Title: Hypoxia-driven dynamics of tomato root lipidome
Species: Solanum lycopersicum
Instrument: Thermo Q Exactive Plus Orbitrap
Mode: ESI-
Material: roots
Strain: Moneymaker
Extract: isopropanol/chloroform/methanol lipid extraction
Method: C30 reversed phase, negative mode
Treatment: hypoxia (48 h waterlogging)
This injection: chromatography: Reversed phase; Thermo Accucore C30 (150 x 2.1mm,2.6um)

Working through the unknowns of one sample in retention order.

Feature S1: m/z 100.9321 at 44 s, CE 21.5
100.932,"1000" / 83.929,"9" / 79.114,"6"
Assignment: Reads as inorganic or metal-containing ion. A better scan would help confirm this. (p = 0.77)

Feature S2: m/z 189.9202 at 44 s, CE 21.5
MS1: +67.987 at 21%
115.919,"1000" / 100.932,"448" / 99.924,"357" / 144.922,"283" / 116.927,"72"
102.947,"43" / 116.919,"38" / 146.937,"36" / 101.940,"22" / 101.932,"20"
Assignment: Reads as inorganic or metal-containing ion. (p = 0.80)

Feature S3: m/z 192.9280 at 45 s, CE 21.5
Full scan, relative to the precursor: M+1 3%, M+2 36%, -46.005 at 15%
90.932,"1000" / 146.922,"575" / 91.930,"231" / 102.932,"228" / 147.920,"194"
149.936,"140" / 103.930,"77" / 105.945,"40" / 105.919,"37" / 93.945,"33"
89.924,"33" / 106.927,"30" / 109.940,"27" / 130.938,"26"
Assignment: Reads as inorganic or metal-containing ion. (p = 0.80)

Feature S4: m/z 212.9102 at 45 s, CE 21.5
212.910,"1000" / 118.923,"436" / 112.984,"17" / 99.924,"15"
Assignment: Reads as inorganic or metal-containing ion. (p = 0.80)

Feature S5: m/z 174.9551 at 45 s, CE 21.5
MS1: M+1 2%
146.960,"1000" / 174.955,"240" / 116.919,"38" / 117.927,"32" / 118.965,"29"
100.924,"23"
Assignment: Reads as inorganic or metal-containing ion. (p = 0.80)

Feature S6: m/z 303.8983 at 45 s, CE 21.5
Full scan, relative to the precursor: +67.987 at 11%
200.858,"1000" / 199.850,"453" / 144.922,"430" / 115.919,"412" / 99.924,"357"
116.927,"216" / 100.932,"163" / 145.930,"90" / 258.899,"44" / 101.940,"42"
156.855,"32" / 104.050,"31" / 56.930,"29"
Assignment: Reads as inorganic or metal-containing ion. (p = 0.80)

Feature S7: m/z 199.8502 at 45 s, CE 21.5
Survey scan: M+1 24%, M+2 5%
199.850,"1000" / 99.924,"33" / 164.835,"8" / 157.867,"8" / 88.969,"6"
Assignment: Reads as inorganic or metal-containing ion. (p = 0.65)

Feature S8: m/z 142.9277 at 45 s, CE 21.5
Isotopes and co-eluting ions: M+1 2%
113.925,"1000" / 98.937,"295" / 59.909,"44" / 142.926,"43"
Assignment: Reads as inorganic or metal-containing ion. A better scan would help confirm this. (p = 0.78)

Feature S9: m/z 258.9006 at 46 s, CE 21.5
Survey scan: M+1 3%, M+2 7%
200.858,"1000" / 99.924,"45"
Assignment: Reads as inorganic or metal-containing ion. A better scan would help confirm this. (p = 0.78)

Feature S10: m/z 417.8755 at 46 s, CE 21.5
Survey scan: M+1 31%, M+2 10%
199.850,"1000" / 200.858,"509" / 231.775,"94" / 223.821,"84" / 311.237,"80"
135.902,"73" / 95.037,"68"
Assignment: Reads as inorganic or metal-containing ion. (p = 0.65)

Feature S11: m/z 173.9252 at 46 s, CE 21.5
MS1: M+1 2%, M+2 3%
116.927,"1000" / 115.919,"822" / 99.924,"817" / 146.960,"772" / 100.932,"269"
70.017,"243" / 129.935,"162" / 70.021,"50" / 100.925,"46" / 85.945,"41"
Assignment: Reads as inorganic or metal-containing ion. (p = 0.80)

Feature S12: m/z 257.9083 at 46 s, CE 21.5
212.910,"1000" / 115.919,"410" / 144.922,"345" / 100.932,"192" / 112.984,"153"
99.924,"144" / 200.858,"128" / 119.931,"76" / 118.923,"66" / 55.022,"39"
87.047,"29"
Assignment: Reads as inorganic or metal-containing ion. (p = 0.80)

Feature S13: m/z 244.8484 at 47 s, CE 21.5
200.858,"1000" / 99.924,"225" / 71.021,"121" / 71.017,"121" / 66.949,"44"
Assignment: Reads as inorganic or metal-containing ion. (p = 0.80)

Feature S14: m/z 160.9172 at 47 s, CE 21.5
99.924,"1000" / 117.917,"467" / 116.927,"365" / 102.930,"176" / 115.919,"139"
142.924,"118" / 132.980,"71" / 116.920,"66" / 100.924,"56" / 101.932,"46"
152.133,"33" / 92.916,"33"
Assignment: Reads as inorganic or metal-containing ion. (p = 0.80) The spectrum may be mixed.

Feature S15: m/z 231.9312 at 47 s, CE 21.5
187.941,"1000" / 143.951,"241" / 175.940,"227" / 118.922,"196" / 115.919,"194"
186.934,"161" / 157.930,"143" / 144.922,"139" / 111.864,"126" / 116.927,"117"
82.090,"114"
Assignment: Reads as inorganic or metal-containing ion. (p = 0.80)

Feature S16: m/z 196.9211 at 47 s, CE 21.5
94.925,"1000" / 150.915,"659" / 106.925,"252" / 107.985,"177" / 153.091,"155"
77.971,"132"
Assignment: Reads as inorganic or metal-containing ion. A better scan would help confirm this. (p = 0.78)

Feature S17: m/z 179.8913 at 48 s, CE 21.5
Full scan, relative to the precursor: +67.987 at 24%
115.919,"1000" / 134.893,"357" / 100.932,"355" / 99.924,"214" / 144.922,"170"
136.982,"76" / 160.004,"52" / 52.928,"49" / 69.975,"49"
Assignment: Reads as inorganic or metal-containing ion. (p = 0.80)

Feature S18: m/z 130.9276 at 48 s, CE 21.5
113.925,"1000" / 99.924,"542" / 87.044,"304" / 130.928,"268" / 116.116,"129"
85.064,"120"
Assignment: Reads as inorganic or metal-containing ion. (p = 0.80)

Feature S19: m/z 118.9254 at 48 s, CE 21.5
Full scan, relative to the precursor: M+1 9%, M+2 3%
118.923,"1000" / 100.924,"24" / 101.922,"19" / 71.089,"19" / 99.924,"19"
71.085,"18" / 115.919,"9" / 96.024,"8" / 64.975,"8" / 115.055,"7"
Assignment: Reads as inorganic or metal-containing ion. (p = 0.80)

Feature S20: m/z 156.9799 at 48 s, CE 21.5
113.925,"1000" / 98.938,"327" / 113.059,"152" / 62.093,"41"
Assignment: Reads as inorganic or metal-containing ion. (p = 0.80)

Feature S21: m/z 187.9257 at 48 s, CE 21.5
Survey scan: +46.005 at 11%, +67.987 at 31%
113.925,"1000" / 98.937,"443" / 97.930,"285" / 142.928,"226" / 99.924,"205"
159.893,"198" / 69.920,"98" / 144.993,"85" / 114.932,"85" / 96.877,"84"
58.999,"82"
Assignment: Reads as inorganic or metal-containing ion. (p = 0.80)

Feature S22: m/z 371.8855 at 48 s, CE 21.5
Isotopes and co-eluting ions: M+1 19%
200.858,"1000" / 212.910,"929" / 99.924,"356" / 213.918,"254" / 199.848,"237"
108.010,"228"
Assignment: Reads as inorganic or metal-containing ion. (p = 0.80)

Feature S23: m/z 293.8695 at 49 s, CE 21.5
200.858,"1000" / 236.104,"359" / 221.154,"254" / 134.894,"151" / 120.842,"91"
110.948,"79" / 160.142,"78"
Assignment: Reads as inorganic or metal-containing ion. (p = 0.80)

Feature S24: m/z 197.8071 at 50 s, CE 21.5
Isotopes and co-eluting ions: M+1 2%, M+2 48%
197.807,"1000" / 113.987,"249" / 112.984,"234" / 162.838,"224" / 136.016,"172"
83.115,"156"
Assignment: Reads as inorganic or metal-containing ion. (p = 0.65)

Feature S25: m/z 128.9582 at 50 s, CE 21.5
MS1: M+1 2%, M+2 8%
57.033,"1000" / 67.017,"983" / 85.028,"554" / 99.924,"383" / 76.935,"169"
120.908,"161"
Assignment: Reads as inorganic or metal-containing ion. A better scan would help confirm this. (p = 0.78)

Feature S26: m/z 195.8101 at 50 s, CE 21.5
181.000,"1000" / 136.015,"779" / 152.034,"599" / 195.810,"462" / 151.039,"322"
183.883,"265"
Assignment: Reads as inorganic or metal-containing ion. A better scan would help confirm this. (p = 0.78)

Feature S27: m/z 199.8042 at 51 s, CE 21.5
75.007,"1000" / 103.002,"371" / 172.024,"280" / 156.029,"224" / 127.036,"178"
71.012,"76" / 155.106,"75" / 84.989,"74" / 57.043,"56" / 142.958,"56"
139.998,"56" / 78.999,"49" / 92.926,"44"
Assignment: Reads as inorganic or metal-containing ion. A better scan would help confirm this. (p = 0.78)

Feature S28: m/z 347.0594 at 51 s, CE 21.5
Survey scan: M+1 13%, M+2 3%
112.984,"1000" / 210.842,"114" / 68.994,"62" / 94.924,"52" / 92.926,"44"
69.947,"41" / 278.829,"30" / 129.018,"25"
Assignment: Best ion formula, uncertain: C11H14F3O9-. Another ion of the same compound would help confirm this.

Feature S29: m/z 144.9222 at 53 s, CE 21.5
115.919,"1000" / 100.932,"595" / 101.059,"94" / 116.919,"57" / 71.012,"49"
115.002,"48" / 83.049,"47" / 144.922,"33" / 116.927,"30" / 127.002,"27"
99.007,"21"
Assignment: Reads as inorganic or metal-containing ion. (p = 0.80)
